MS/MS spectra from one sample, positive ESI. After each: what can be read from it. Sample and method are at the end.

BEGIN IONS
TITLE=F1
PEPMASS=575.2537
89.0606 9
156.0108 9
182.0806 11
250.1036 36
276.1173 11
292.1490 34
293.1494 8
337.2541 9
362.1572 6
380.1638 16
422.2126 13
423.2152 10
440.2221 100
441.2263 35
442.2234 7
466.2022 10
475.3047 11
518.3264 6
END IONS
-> Assigned ions: 442.2234 C25H32NO6+, 292.1490 C20H19FN+, 276.1173 C19H15FN+, 250.1036 C17H13FN+. Tentatively para-Hydroxyatorvastatin, CC(C)c1c(C(=O)Nc2ccc(O)cc2)c(-c2ccccc2)c(-c2ccc(F)cc2)n1CCC(O)CC(O)CC(=O)O (C33H35FN2O6, [M+H]+). Class: Pyrroles. Observed at 301 s.
Candidates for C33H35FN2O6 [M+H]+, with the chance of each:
  para-Hydroxyatorvastatin, CC(C)c1c(C(=O)Nc2ccc(O)cc2)c(-c2ccccc2)c(-c2ccc(F)cc2)n1CCC(O)CC(O)CC(=O)O: 53%
  ortho-Hydroxyatorvastatin, CC(C)c1c(C(=O)Nc2ccccc2O)c(-c2ccccc2)c(-c2ccc(F)cc2)n1CCC(O)CC(O)CC(=O)O: 12%
  other: 35%

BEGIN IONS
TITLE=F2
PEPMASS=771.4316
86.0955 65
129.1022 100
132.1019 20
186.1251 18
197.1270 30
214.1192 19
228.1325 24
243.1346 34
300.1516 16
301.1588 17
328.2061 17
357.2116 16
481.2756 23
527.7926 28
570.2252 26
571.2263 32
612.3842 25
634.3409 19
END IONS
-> Fragments with one fitting formula: 86.0955 C5H12N+. Possible markers: 86.0955 (leucine or isoleucine immonium). Observed at 308 s.

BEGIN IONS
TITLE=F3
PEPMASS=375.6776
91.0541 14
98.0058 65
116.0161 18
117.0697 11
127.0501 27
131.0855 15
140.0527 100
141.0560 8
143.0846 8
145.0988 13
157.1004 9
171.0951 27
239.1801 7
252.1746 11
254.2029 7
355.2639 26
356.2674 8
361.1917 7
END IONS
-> Fragments with one fitting formula: 131.0855 C10H11+, 117.0697 C9H9+, 91.0541 C7H7+. Observed at 315 s.

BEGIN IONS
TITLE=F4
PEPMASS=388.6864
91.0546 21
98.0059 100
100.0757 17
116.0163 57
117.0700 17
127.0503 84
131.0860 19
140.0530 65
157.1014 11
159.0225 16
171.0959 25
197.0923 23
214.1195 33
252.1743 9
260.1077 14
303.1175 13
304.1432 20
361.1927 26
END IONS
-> Fragments with one fitting formula: 131.0860 C10H11+, 117.0700 C9H9+, 91.0546 C7H7+. Possible markers: 91.0546 (benzyl or tropylium). Observed at 323 s.

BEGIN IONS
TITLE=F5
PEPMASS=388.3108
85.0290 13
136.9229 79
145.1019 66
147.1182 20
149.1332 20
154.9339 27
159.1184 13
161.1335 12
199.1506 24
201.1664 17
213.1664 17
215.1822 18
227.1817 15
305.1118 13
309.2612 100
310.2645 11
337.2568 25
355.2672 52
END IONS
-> Fragments with one fitting formula: 149.1332 C11H17+, 145.1019 C11H13+, 85.0290 C4H5O2+. Observed at 339 s.

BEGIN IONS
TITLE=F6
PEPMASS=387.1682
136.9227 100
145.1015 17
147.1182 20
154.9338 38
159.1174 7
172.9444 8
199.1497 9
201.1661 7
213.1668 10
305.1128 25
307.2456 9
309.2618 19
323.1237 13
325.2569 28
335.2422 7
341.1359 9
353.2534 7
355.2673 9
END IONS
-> Fragments with one fitting formula: 159.1174 C12H15+, 145.1015 C11H13+. Observed at 341 s.

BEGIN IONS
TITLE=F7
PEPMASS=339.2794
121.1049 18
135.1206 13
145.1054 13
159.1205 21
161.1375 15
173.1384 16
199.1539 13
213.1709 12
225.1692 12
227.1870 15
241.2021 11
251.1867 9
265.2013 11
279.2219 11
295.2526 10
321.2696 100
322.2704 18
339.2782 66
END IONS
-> Neutral losses: H2O to 321.2696. Observed at 357 s.

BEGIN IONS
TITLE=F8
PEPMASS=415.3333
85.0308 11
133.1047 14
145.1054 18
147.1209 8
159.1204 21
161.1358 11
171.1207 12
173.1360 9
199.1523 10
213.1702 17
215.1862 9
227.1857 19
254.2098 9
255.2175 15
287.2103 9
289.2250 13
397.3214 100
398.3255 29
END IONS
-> Neutral losses: H2O to 397.3214. Formula candidates: C26H43N2O2+, score 0.78. The first would be C26H42N2O2 as [M+H]+. Under C26H43N2O2+: peaks explained: 397.3214 C26H41N2O+, 289.2250 C18H29N2O+, 254.2098 C15H28NO2+. Observed at 361 s.

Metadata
Sample origin: Homo sapiens
Mass spectrometer: maXis
Preparation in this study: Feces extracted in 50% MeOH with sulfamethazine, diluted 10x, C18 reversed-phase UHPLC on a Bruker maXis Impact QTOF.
Extract: 50% methanol
Material: feces
Clinical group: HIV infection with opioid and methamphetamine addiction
Method: C18 RP-UHPLC, Bruker maXis Impact
Treatment: with buffer
Data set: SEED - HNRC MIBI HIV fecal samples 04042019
Keywords: CMI, SEED, HIV, fecal, Human
MassIVE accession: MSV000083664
